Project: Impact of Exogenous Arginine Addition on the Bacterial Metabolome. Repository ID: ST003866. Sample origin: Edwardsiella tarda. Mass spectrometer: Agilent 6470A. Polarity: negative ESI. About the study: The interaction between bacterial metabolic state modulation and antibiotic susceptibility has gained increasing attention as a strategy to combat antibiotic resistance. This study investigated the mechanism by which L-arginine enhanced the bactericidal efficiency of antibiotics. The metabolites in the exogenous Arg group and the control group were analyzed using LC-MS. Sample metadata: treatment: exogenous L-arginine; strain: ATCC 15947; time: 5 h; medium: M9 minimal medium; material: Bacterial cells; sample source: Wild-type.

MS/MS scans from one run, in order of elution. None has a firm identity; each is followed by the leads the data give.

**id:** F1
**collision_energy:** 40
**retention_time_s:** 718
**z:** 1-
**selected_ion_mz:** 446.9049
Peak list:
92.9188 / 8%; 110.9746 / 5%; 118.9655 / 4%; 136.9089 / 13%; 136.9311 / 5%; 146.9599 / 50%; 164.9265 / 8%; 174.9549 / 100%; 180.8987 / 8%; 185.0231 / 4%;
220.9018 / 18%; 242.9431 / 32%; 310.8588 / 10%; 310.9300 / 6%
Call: Reads as inorganic or metal-containing ion.

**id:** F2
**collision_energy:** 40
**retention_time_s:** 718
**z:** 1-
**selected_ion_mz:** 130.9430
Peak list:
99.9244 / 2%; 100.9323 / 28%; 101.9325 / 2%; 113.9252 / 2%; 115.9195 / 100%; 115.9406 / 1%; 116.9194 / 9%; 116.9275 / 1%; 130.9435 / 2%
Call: Reads as inorganic or metal-containing ion.

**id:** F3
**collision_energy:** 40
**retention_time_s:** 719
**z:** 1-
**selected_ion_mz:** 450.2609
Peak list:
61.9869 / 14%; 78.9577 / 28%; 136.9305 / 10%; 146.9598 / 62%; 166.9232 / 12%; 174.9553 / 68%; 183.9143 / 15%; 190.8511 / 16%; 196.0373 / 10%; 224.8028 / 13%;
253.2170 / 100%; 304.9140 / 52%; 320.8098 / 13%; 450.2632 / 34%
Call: Ion formula C21H41NO7P-; adduct and structure open. Some main peaks are unassigned, so the spectrum may be mixed. The spectrum may be mixed.

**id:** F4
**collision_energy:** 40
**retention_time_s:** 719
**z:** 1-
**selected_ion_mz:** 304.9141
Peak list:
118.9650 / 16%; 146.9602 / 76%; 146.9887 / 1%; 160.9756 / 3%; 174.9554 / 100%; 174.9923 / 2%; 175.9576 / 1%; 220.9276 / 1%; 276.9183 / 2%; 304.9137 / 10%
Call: Reads as inorganic or metal-containing ion.

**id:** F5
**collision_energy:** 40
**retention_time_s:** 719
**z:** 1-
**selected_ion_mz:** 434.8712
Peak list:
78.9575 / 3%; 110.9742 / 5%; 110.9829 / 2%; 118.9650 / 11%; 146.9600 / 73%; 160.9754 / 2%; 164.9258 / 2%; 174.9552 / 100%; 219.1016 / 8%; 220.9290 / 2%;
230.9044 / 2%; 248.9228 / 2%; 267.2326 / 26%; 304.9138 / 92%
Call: Reads as inorganic or metal-containing ion.

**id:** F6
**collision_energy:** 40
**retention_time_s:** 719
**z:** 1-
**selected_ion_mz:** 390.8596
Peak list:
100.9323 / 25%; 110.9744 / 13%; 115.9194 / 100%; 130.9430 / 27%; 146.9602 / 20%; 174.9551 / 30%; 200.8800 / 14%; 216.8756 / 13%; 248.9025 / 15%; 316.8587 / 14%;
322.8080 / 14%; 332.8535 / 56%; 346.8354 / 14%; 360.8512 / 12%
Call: Reads as inorganic or metal-containing ion.

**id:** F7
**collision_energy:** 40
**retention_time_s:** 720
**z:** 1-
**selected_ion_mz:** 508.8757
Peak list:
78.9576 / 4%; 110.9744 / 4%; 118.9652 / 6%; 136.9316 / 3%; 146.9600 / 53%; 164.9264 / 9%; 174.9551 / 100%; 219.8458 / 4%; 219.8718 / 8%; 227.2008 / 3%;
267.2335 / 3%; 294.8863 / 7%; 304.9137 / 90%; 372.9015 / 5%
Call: Reads as inorganic or metal-containing ion.
